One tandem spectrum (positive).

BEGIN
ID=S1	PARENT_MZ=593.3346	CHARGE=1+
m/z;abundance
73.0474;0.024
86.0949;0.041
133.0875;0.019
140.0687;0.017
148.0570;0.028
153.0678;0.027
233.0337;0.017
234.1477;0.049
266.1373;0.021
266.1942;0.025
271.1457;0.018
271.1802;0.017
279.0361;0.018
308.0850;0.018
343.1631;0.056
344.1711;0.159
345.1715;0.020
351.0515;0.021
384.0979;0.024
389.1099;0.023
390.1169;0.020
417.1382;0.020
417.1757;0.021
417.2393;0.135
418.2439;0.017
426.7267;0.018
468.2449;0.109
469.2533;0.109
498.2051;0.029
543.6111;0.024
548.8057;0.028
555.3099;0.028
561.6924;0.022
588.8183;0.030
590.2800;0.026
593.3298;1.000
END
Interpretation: Ion formula probably C33H45N4O6+. The call may need more than this one scan. Retention time: 472 s.

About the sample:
Organism or sample type: Homo sapiens
Instrument: 6545 Q-TOF LC/MS
Dataset: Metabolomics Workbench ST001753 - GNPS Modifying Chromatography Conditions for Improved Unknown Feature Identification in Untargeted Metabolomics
